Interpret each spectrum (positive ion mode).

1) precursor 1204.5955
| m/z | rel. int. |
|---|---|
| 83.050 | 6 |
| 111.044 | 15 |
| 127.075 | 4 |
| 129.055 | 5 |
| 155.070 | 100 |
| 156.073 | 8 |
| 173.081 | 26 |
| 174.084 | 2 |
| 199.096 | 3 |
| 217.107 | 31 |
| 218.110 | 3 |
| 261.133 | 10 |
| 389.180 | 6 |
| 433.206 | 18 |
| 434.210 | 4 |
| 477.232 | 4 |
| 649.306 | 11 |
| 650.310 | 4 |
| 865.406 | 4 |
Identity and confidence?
C54H94NO28+; most likely C54H90O28 as [M+NH4]+. No structure assigned. Observed at 5.2 min.
Fragment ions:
- 83.050 = C5H7O+
- 111.044 = C6H7O2+
- 127.075 = C7H11O2+
- 129.055 = C6H9O3+
- 173.081 = C8H13O4+
- 217.107 = C10H17O5+
- 261.133 = C12H21O6+
- 389.180 = C18H29O9+
- 433.206 = C20H33O10+

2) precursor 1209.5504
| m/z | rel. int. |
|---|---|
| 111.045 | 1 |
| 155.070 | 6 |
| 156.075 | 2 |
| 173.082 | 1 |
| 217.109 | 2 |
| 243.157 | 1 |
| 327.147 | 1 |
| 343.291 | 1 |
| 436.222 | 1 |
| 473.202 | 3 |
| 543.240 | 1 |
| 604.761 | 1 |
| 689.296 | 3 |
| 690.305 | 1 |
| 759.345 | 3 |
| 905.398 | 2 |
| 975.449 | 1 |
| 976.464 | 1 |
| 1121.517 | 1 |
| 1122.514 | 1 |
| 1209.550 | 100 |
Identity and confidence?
C54H90NaO28+; most likely C54H90O28 as [M+Na]+. No structure assigned. Another ion of the same compound would help confirm this. Observed at 5.2 min.
Fragment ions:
- 111.045 = C6H7O2+
- 173.082 = C8H13O4+
- 217.109 = C10H17O5+
- 243.157 = C11H24NaO4+
- 690.305 = C30H51NaO16+•
- 1209.550 = precursor

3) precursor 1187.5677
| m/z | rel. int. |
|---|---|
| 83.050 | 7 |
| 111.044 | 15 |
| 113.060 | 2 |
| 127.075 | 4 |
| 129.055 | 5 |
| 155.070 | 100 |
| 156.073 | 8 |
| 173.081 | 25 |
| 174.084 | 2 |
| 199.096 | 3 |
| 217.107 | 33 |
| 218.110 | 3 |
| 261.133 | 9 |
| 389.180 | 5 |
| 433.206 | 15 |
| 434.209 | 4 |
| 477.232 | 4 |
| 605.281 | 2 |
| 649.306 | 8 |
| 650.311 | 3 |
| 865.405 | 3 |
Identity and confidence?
Ion formula probably C54H91O28+. Observed at 5.2 min.
Fragment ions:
- 83.050 = C5H7O+
- 111.044 = C6H7O2+
- 127.075 = C7H11O2+
- 129.055 = C6H9O3+
- 173.081 = C8H13O4+
- 217.107 = C10H17O5+
- 261.133 = C12H21O6+
- 389.180 = C18H29O9+
- 433.206 = C20H33O10+

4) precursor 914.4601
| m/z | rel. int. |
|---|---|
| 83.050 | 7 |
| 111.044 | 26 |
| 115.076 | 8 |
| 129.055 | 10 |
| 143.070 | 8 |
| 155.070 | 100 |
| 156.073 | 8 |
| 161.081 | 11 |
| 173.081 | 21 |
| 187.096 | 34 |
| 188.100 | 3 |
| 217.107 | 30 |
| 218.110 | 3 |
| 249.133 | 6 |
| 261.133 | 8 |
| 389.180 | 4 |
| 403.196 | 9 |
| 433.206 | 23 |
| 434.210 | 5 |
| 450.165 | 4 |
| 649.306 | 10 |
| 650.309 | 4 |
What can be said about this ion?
C41H72NO21+; most likely C41H68O21 as [M+NH4]+. No structure assigned. Observed at 5.2 min.
Fragment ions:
- 83.050 = C5H7O+
- 111.044 = C6H7O2+
- 115.076 = C6H11O2+
- 129.055 = C6H9O3+
- 143.070 = C7H11O3+
- 161.081 = C7H13O4+
- 173.081 = C8H13O4+
- 187.096 = C9H15O4+
- 217.107 = C10H17O5+
- 249.133 = C11H21O6+
- 261.133 = C12H21O6+
- 389.180 = C18H29O9+
- 403.196 = C19H31O9+
- 433.206 = C20H33O10+
- 450.165 = C18H28NO12+
- 649.306 = C30H49O15+

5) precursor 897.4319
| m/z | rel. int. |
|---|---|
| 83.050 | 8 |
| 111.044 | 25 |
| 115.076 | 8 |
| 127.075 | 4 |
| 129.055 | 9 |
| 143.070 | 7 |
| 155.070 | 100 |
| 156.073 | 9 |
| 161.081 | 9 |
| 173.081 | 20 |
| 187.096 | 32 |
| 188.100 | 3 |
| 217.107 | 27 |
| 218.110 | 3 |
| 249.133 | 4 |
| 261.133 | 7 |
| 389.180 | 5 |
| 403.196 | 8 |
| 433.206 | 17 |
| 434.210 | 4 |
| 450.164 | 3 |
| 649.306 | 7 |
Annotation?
Ion formula probably C41H69O21+. Another ion of the same compound would help confirm this. Observed at 5.2 min.
Fragment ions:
- 83.050 = C5H7O+
- 111.044 = C6H7O2+
- 115.076 = C6H11O2+
- 129.055 = C6H9O3+
- 143.070 = C7H11O3+
- 161.081 = C7H13O4+
- 173.081 = C8H13O4+
- 187.096 = C9H15O4+
- 217.107 = C10H17O5+
- 249.133 = C11H21O6+
- 261.133 = C12H21O6+
- 389.180 = C18H29O9+
- 403.196 = C19H31O9+
- 433.206 = C20H33O10+
- 649.306 = C30H49O15+

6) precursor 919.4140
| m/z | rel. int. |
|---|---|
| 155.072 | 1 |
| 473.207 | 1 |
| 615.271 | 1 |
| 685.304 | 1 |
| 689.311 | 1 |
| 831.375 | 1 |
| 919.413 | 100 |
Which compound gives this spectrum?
C41H68NaO21+; most likely C41H68O21 as [M+Na]+. No structure assigned. Another ion of the same compound would help confirm this. Observed at 5.3 min.
Fragment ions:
- 689.311 = C25H53O21+
- 919.413 = precursor

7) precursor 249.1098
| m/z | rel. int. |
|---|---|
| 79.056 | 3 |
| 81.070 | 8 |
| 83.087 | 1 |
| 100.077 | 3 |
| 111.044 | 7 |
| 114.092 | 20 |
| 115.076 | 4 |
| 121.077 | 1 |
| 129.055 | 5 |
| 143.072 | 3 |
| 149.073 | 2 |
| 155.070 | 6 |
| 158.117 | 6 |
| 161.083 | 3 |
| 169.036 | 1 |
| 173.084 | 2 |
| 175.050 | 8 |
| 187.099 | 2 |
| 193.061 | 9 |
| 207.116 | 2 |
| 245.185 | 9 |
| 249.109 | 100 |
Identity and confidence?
Ion formula probably C12H18NaO4+. This scan alone may not settle the call. Observed at 5.3 min.

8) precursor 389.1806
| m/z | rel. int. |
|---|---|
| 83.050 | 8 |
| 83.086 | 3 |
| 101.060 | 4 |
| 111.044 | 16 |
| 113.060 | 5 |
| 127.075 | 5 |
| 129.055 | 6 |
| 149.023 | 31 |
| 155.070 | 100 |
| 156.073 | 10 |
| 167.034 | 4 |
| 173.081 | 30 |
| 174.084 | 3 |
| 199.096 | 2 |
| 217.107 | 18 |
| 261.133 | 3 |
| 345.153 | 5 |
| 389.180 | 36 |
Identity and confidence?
Tentatively 1,4,7,14,17-pentaoxacyclotricosane-8,13,18,23-tetrone, O=C1CCCCC(=O)OCCOC(=O)CCCCC(=O)OCCOCCO1 (C18H28O9, [M+H]+). Observed at 5.3 min.
Fragment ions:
- 83.050 = C5H7O+
- 111.044 = C6H7O2+
- 113.060 = C6H9O2+
- 127.075 = C7H11O2+
- 129.055 = C6H9O3+
- 149.023 = C8H5O3+
- 173.081 = C8H13O4+
- 217.107 = C10H17O5+
- 345.153 = C16H25O8+ (C2H4O lost)
- 389.180 = precursor
Structure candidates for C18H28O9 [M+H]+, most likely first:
- 1,4,7,14,17-pentaoxacyclotricosane-8,13,18,23-tetrone, O=C1CCCCC(=O)OCCOC(=O)CCCCC(=O)OCCOCCO1, p=0.65
- something else, p=0.35

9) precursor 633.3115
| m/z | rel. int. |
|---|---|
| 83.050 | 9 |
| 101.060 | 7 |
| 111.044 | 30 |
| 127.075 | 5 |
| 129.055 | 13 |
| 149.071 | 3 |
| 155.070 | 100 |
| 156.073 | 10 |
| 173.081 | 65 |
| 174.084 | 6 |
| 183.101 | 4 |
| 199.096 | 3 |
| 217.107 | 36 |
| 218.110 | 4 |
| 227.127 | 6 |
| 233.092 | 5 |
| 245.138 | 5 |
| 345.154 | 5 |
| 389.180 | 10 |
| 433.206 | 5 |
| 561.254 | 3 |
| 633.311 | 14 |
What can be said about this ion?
Ion formula probably C30H49O14+. Observed at 5.3 min.
Fragment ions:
- 83.050 = C5H7O+
- 101.060 = C5H9O2+
- 111.044 = C6H7O2+
- 127.075 = C7H11O2+
- 129.055 = C6H9O3+
- 173.081 = C8H13O4+
- 217.107 = C10H17O5+
- 227.127 = C12H19O4+
- 245.138 = C12H21O5+
- 345.154 = C16H25O8+
- 389.180 = C18H29O9+
- 433.206 = C20H33O10+
- 633.311 = precursor

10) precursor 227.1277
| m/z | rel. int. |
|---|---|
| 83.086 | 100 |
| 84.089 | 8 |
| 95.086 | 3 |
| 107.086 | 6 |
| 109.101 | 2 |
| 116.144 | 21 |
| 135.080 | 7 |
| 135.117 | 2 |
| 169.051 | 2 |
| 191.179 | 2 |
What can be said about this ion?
Tentatively 1,6-Bis(acryloyloxy)hexane, C=CC(=O)OCCCCCCOC(=O)C=C (C12H18O4, [M+H]+). Observed at 5.3 min.
Fragment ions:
- 83.086 = C6H11+
- 107.086 = C8H11+
- 135.080 = C9H11O+ (C3H8O3 lost)
Structure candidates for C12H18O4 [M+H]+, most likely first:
- 1,6-Bis(acryloyloxy)hexane, C=CC(=O)OCCCCCCOC(=O)C=C, p=0.61
- something else, p=0.39

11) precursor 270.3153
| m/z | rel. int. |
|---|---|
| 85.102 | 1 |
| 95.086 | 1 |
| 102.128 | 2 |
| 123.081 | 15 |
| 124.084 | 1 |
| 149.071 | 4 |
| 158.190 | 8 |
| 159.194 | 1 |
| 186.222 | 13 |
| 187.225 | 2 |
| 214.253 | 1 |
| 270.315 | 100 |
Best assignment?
The ion is C18H40N+. Observed at 5.3 min.
Fragment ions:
- 85.102 = C6H13+
- 102.128 = C6H16N+
- 158.190 = C10H24N+
- 186.222 = C12H28N+ (C6H12 lost)
- 214.253 = C14H32N+ (C4H8 lost)
- 270.315 = precursor

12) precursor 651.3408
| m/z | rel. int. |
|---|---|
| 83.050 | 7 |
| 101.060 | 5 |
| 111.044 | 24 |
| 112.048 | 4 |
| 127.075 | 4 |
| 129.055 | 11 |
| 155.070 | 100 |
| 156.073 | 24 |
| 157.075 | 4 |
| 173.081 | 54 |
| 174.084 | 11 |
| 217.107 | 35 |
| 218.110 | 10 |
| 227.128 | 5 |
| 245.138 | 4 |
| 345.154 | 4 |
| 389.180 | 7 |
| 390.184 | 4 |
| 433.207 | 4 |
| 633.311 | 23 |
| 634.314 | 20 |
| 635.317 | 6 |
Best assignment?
C30H52NO14+; most likely C30H48O14 as [M+NH4]+. No structure assigned. The selected precursor is its M+1 isotope peak. Observed at 5.3 min.

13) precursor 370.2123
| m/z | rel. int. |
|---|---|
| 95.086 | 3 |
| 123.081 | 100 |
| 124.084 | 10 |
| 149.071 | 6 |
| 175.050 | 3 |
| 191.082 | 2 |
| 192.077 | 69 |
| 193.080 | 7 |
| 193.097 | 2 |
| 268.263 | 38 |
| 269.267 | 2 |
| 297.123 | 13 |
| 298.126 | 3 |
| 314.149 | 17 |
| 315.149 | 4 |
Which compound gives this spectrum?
C21H28N3O3+; most likely C21H27N3O3 as [M+H]+. No structure assigned. Observed at 5.4 min.
Fragment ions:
- 123.081 = C8H11O+
- 149.071 = C8H9N2O+
- 192.077 = C9H10N3O2+
- 297.123 = C17H17N2O3+ (C4H11N lost)
- 314.149 = C17H20N3O3+ (C4H8 lost)

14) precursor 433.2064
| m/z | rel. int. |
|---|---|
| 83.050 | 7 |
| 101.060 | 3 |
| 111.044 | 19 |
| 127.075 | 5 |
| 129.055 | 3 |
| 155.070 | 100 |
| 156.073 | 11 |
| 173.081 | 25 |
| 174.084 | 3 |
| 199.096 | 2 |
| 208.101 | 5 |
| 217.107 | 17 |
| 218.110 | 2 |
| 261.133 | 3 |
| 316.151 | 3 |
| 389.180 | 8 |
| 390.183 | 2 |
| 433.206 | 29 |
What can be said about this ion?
Tentatively 1,4,7,14,17,20-hexaoxacyclohexacosane-8,13,21,26-tetrone, O=C1CCCCC(=O)OCCOCCOC(=O)CCCCC(=O)OCCOCCO1 (C20H32O10, [M+H]+). Likely class: Carboxylic acids and derivatives. Observed at 5.4 min.
Fragment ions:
- 83.050 = C5H7O+
- 111.044 = C6H7O2+
- 127.075 = C7H11O2+
- 173.081 = C8H13O4+
- 217.107 = C10H17O5+
- 389.180 = C18H29O9+ (C2H4O lost)
- 433.206 = precursor
Structure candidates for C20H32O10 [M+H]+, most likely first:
- 1,4,7,14,17,20-hexaoxacyclohexacosane-8,13,21,26-tetrone, O=C1CCCCC(=O)OCCOCCOC(=O)CCCCC(=O)OCCOCCO1, p=0.67
- something else, p=0.33

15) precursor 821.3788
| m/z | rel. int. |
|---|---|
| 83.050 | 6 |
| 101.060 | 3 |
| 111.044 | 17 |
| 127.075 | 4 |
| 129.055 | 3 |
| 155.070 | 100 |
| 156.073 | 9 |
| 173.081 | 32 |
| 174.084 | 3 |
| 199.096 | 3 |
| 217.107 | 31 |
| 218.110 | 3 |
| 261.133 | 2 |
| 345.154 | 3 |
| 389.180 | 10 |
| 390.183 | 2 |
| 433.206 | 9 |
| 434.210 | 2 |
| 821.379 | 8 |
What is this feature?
Ion formula probably C38H61O19+. Observed at 5.5 min.
Fragment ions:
- 83.050 = C5H7O+
- 111.044 = C6H7O2+
- 127.075 = C7H11O2+
- 173.081 = C8H13O4+
- 217.107 = C10H17O5+
- 389.180 = C18H29O9+
- 433.206 = C20H33O10+
- 821.379 = precursor
Structure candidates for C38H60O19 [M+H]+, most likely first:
- O=C1CCCCC(=O)OCCOCCOC(=O)CCCCC(=O)OCCOC(=O)CCCCC(=O)OCCOCCOC(=O)CCCCC(=O)OCCOCCO1 (in silico), p=0.18
- something else, p=0.82

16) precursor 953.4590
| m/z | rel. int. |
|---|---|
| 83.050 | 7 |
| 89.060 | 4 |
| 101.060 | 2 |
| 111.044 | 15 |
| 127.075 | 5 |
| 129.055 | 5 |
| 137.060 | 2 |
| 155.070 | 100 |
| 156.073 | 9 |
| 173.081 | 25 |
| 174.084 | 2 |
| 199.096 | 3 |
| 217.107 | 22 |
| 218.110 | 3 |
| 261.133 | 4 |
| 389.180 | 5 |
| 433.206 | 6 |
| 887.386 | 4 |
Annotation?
C44H73O22+; most likely C22H36O11 as [2M+H]+. No structure assigned. Another ion of the same compound would help confirm this. Observed at 5.5 min.
Fragment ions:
- 83.050 = C5H7O+
- 111.044 = C6H7O2+
- 127.075 = C7H11O2+
- 129.055 = C6H9O3+
- 173.081 = C8H13O4+
- 217.107 = C10H17O5+
- 261.133 = C12H21O6+
- 389.180 = C18H29O9+
- 433.206 = C20H33O10+

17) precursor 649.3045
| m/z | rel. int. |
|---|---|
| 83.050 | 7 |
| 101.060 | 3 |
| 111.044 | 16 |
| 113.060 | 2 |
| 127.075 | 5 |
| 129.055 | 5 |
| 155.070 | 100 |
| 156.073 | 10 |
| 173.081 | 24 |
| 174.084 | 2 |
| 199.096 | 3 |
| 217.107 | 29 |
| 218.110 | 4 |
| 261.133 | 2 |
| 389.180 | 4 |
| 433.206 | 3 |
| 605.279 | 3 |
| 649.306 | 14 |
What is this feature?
Ion formula probably C30H49O15+. Observed at 5.5 min.
Fragment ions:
- 83.050 = C5H7O+
- 111.044 = C6H7O2+
- 127.075 = C7H11O2+
- 129.055 = C6H9O3+
- 173.081 = C8H13O4+
- 217.107 = C10H17O5+
- 649.306 = precursor
Structure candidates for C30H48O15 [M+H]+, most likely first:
- O=C1CCCCC(=O)OCCOCCOC(=O)CCCCC(=O)OCCOCCOC(=O)CCCCC(=O)OCCOCCO1 (in silico), p=0.22
- something else, p=0.78

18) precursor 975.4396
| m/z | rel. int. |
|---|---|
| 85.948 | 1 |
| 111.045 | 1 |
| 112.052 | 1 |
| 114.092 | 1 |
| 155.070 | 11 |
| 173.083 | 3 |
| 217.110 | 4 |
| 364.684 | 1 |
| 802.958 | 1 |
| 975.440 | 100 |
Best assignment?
C44H72NaO22+; most likely C22H36O11 as [2M+Na]+. No structure assigned. Another ion of the same compound would help confirm this. Observed at 5.5 min.
Fragment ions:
- 111.045 = C6H7O2+
- 975.440 = precursor

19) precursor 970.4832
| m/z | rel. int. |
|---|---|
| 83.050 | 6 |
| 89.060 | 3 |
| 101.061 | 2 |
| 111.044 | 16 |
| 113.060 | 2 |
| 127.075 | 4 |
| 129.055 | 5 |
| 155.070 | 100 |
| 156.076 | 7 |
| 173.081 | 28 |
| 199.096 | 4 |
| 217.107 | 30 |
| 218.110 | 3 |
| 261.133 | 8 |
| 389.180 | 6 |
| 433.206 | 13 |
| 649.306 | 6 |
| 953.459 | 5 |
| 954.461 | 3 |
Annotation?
Ion formula probably C44H76NO22+. Observed at 5.5 min.
Fragment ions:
- 83.050 = C5H7O+
- 111.044 = C6H7O2+
- 129.055 = C6H9O3+
- 173.081 = C8H13O4+
- 217.107 = C10H17O5+
- 261.133 = C12H21O6+
- 389.180 = C18H29O9+
- 433.206 = C20H33O10+
- 649.306 = C30H49O15+
- 953.459 = C44H73O22+ (NH3 lost)

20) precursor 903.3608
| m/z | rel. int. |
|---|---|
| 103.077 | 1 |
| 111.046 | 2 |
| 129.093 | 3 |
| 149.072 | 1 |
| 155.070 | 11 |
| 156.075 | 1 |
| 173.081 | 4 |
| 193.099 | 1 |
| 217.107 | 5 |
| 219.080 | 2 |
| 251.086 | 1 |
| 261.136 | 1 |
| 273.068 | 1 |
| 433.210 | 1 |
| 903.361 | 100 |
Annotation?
C40H64KO20+; most likely C40H64O20 as [M+K]+. No structure assigned. Another ion of the same compound would help confirm this. Observed at 5.5 min.
Fragment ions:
- 103.077 = C5H11O2+
- 129.093 = C7H13O2+
- 149.072 = C8H14K+
- 173.081 = C8H13O4+
- 193.099 = C10H18KO+
- 217.107 = C10H17O5+
- 251.086 = C20H11+
- 273.068 = C17H14KO+
- 433.210 = C20H33O10+
- 903.361 = precursor

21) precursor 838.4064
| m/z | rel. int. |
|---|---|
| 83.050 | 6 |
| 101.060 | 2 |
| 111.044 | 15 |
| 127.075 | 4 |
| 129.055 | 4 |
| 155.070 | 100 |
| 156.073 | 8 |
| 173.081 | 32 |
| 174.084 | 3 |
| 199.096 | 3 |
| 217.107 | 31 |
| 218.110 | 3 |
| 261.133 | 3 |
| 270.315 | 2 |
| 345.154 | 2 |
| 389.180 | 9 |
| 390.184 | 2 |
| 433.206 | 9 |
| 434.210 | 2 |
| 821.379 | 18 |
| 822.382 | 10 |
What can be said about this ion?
C38H64NO19+; most likely C38H60O19 as [M+NH4]+. No structure assigned. Observed at 5.5 min.
Fragment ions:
- 83.050 = C5H7O+
- 111.044 = C6H7O2+
- 173.081 = C8H13O4+
- 217.107 = C10H17O5+
- 389.180 = C18H29O9+
- 433.206 = C20H33O10+
- 821.379 = C38H61O19+ (NH3 lost)
- 822.382 = C37H60NO19+ (CH4 lost)

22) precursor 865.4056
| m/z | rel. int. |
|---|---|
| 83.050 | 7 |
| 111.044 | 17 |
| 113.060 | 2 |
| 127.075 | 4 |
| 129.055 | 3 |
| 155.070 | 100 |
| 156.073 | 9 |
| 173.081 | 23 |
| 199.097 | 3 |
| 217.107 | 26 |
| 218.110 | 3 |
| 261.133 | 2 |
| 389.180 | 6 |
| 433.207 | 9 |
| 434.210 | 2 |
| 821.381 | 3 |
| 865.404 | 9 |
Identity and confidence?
Ion formula probably C40H65O20+. Observed at 5.6 min.
Fragment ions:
- 83.050 = C5H7O+
- 111.044 = C6H7O2+
- 127.075 = C7H11O2+
- 173.081 = C8H13O4+
- 217.107 = C10H17O5+
- 389.180 = C18H29O9+
- 433.207 = C20H33O10+
- 865.404 = precursor

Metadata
Sample origin: Homo sapiens
Mass spectrometer: Q Exactive
Study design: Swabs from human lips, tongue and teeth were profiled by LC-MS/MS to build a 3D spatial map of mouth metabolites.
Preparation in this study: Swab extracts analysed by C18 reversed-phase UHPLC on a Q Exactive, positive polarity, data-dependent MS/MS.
Material: mouth swab
Method: C18 RP-UHPLC, Q Exactive, positive mode
Study: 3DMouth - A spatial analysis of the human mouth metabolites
